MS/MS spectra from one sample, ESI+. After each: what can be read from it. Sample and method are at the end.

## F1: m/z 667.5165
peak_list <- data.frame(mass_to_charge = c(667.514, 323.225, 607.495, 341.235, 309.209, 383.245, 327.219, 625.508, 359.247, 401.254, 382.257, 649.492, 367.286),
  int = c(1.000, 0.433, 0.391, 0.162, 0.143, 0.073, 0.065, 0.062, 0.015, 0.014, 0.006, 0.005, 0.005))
Mass differences fit C2H2O to 625.508, C2H4O2 to 607.495. Formula candidates: C38H72N2O5P+ (98% of fragment height). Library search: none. Eluted at 192 s.

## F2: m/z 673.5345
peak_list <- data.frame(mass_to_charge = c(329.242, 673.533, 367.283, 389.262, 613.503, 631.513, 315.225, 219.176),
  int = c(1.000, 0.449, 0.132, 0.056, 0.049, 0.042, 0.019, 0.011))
Formula candidates: C37H73N2O8+ (100% of fragment height). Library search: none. Eluted at 195 s.

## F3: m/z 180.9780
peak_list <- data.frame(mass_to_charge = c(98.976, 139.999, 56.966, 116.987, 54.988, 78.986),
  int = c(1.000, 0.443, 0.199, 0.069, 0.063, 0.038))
Reads as inorganic or metal-containing ion. (p = 0.80). Eluted at 206 s.

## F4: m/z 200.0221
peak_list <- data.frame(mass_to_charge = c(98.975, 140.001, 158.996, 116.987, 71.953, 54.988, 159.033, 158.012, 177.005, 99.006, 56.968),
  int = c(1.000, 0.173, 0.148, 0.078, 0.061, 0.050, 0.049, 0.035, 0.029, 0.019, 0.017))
Reads as calcium adduct ion (CaC6H10NO4+). (p = 0.80). Eluted at 207 s.

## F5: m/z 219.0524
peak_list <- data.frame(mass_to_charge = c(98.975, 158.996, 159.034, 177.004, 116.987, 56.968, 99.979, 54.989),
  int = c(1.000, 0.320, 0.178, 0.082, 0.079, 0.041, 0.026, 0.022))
Reads as metal adduct ion. (p = 0.60). Eluted at 207 s.

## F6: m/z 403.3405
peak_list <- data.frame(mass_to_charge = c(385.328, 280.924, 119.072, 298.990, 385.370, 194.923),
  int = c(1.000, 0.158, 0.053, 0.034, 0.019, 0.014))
C23H47O5+; most likely C23H46O5 as [M+H]+. No structure assigned. A better scan would help confirm this. (p = 0.90). Eluted at 209 s.
Assigned peaks: 385.328 = C23H45O4+ (H2O lost); 119.072 = C5H11O3+
Structure candidates for C23H46O5 [M+H]+, most likely first: [3-hydroxy-2,2-bis(hydroxymethyl)propyl] octadecanoate, CCCCCCCCCCCCCCCCCC(=O)OCC(CO)(CO)CO, p=18%; CC(CCC(C(=O)OCC(CO)(CO)CO)C(C)CC(C)(C)C)CC(C)(C)C, p=5%; none of these, p=77%

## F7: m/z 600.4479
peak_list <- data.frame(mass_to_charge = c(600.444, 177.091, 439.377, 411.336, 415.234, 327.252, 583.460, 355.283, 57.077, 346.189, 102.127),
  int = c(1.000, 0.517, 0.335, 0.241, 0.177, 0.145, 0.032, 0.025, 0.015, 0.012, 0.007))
Formula candidates: C33H62NO8+ (91% of fragment height). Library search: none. Eluted at 210 s.

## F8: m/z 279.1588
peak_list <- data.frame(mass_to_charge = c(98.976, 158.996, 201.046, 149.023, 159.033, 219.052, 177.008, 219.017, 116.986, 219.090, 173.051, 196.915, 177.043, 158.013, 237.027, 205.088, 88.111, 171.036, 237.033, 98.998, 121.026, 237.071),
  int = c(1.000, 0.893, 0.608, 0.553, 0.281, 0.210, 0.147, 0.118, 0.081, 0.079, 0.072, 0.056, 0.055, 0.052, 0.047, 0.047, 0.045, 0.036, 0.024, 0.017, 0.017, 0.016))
Reads as calcium adduct ion (CaC10H27N2O4+). (p = 0.73). Eluted at 212 s.

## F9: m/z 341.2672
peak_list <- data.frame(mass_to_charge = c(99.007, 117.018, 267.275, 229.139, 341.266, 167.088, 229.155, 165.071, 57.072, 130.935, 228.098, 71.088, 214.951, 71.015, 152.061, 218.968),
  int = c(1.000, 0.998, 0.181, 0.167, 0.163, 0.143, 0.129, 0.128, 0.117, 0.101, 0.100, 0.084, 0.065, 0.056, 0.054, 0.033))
C20H37O4+; most likely C20H36O4 as [M+H]+. No structure assigned. A better scan would help confirm this. (p = 0.78). Eluted at 212 s.
Assigned peaks: 341.266 = C20H37O4+ (precursor); 117.018 = C4H5O4+; 99.007 = C4H3O3+
Structure candidates for C20H36O4 [M+H]+, most likely first: Bis(2-ethylhexyl), CCCCC(CC)COC(=O)C=CC(=O)OCC(CC)CCCC, p=21%; 2-Butenedioic acid (2Z)-, dioctyl ester, CCCCCCCCOC(=O)C=CC(=O)OCCCCCCCC, p=7%; 4-hexadecoxy-4-oxobut-2-enoic acid, CCCCCCCCCCCCCCCCOC(=O)C=CC(=O)O, p=3%; bis(6-methylheptyl) (Z)-but-2-enedioate, CC(C)CCCCCOC(=O)C=CC(=O)OCCCCCC(C)C, p=3%; none of these, p=66%

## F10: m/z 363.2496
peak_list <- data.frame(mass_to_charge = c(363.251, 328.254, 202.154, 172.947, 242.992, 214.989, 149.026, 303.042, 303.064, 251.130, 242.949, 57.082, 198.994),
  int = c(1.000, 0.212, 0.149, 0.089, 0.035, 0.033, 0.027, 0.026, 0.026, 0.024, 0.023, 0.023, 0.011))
Ion formula C20H36NaO4+; adduct and structure open. This ion alone may not settle the call. Eluted at 212 s.

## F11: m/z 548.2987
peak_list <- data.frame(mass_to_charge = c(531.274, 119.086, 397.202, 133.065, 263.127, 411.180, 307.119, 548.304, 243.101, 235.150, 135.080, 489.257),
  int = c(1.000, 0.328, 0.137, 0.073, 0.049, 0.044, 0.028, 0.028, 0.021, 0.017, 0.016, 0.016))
C33H42NO6+; most likely C33H38O6 as [M+NH4]+. No structure assigned. (p = 0.90). Eluted at 215 s.
Assigned peaks: 548.304 = C33H42NO6+ (precursor); 531.274 = C33H39O6+ (NH3 lost); 411.180 = C24H27O6+ (C9H15N lost); 397.202 = C24H29O5+ (C9H13NO lost); 263.127 = C15H19O4+; 133.065 = C9H9O+; 119.086 = C9H11+

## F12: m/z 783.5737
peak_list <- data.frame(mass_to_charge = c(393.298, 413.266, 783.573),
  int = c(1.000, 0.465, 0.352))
C46H80NaO8+; most likely C46H80O8 as [M+Na]+. No structure assigned. (p = 0.83). Eluted at 216 s.

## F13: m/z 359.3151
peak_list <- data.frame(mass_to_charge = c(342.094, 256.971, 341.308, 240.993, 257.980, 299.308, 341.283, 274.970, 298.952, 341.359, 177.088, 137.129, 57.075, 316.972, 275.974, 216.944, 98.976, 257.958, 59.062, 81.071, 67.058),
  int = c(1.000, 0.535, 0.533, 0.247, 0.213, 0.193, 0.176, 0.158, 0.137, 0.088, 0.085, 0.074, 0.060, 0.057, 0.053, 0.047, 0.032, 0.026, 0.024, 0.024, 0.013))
Ion formula C21H43O4+; adduct and structure open. A better scan would help confirm this. Eluted at 217 s.

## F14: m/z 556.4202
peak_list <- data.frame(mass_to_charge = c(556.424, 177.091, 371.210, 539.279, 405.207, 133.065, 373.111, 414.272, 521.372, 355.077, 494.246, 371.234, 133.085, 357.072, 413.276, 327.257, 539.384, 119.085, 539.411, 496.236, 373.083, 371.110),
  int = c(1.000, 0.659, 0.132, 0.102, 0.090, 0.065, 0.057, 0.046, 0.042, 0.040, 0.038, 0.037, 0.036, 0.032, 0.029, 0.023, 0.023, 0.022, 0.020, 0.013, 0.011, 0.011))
Formula candidates: C31H58NO7+ (54% of fragment height). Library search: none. Eluted at 221 s.

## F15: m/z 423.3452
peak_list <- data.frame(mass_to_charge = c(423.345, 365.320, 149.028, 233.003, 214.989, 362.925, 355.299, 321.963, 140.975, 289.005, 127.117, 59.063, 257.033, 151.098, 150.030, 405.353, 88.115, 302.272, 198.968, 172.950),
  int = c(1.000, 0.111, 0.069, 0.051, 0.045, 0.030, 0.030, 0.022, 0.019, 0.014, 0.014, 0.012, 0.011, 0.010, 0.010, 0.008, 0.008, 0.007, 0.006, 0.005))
Ion formula C24H48NaO4+; adduct and structure open. This ion alone may not settle the call. Eluted at 223 s.

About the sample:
Organism or sample type: Homo sapiens
This injection: material: vitreous body; method: positive mode; clinical group: retinal detachment
Project: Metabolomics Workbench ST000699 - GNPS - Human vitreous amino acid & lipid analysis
